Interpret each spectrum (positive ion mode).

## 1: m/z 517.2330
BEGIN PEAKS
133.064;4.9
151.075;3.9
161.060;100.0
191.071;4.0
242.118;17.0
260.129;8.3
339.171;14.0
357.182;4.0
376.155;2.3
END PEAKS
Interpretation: C30H33N2O6+; most likely C30H32N2O6 as [M+H]+. No structure assigned. Estimated probability 0.70. It comes off at 8.6 min.
Peaks: 242.118 = C15H16NO2+ | 161.060 = C10H9O2+ | 133.064 = C9H9O+

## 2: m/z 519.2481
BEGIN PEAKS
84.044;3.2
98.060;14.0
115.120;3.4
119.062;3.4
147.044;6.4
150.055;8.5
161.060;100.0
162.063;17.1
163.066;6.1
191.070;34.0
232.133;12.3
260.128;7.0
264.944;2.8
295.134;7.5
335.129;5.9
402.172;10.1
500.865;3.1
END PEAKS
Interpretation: Tentative composition C30H35N2O6+. Estimated probability 0.51. It comes off at 8.5 min.
Peaks: 402.172 = C28H22N2O+• | 260.128 = C15H18NO3+ | 232.133 = C14H18NO2+ | 191.070 = C11H11O3+ | 161.060 = C10H9O2+ | 150.055 = C8H8NO2+ | 147.044 = C9H7O2+ | 98.060 = C5H8NO+
Possible structures for C30H34N2O6 [M+H]+ (probability): C=CCOc1ccc(C2C(=C(O)c3ccc4c(c3)CC(C)O4)C(=O)C(=O)N2CCCN2CCOCC2)cc1, p=0.34 | C=CCOc1cccc(C2C(=C(O)c3ccc4c(c3)CC(C)O4)C(=O)C(=O)N2CCCN2CCOCC2)c1, p=0.03 | not listed, p=0.63

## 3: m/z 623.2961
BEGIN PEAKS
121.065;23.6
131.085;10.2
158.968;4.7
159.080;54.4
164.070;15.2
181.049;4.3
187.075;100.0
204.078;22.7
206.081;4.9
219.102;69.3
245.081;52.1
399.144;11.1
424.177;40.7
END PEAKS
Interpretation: Fragments with one fitting formula: 131.085 C10H11+, 121.065 C8H9O+. Formula: undetermined. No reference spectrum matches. It comes off at 8.4 min.

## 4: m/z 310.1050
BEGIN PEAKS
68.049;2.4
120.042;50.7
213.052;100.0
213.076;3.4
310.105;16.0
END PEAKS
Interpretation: Tentative composition C16H17NNaO4+. Estimated probability 0.89. It comes off at 8.5 min.
Peaks: 310.105 = C16H17NNaO4+ precursor | 213.052 = C11H10NaO3+ | 120.042 = C5H7NNaO+

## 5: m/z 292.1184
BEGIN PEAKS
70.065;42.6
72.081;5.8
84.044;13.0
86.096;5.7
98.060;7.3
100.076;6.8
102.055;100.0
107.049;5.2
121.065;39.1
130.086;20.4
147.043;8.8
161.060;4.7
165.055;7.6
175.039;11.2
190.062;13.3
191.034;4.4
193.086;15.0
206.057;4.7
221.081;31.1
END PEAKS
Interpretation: C15H18NO5+; most likely C15H17NO5 as [M+H]+. No structure assigned. This scan alone may not settle the call. Estimated probability 0.77. It comes off at 8.4 min.
Peaks: 221.081 = C12H13O4+ | 193.086 = C11H13O3+ | 191.034 = C10H7O4+ | 190.062 = C11H10O3+• | 175.039 = C10H7O3+ | 165.055 = C9H9O3+ | 161.060 = C10H9O2+ | 147.043 = C9H7O2+ | 130.086 = C6H12NO2+ | 121.065 = C8H9O+ | 107.049 = C7H7O+ | 102.055 = C4H8NO2+ | 100.076 = C5H10NO+ | 98.060 = C5H8NO+ | 86.096 = C5H12N+ | 84.044 = C4H6NO+ | 72.081 = C4H10N+ | 70.065 = C4H8N+
Possible structures for C15H17NO5 [M+H]+ (probability): COc1cc(CCC(=O)N2CCC3OC3C2=O)ccc1O, p=0.25 | COc1ccc(CCC(=O)N2CCC3OC3C2=O)cc1O (in silico), p=0.03 | not listed, p=0.72

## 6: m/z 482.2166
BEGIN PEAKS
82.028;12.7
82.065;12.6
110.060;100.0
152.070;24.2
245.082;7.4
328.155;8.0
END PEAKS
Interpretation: Fragments with one fitting formula: 152.070 C8H10NO2+, 110.060 C6H8NO+, 82.065 C5H8N+, 82.028 C4H4NO+. Formula: undetermined. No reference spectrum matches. It comes off at 8.5 min.

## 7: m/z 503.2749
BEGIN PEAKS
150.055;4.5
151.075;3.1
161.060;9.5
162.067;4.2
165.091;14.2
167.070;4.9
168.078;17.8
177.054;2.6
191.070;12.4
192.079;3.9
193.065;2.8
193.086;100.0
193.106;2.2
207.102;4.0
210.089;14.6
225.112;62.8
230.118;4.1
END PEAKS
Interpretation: Tentative composition C27H39N2O7+. This ion alone may not settle the call. Estimated probability 0.52. It comes off at 8.6 min.
Peaks: 230.118 = C14H16NO2+ | 225.112 = C12H17O4+ | 210.089 = C11H14O4+• | 193.086 = C11H13O3+ | 191.070 = C11H11O3+ | 168.078 = C9H12O3+• | 167.070 = C9H11O3+ | 165.091 = C10H13O2+ | 161.060 = C10H9O2+ | 150.055 = C8H8NO2+

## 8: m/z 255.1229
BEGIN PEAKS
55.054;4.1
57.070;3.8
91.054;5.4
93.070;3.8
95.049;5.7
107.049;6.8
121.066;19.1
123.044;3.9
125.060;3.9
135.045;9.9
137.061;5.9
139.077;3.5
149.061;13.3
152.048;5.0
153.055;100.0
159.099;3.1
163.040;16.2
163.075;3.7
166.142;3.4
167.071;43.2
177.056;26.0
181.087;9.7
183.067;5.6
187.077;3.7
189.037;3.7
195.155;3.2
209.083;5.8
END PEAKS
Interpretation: Ion formula C13H19O5+; adduct and structure open. This ion alone may not settle the call. It comes off at 8.4 min.

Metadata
Source: Piper
MS platform: Orbitrap ID-X
Preparation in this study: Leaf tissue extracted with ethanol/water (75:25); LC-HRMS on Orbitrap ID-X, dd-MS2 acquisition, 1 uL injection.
Sample metadata: method: LC-HRMS Orbitrap ID-X, dd-MS2, 1 uL injection; material: leaf; extract: ethanol/water 75:25
Data set: Piper Plants LC-HRMS Screening
Tags: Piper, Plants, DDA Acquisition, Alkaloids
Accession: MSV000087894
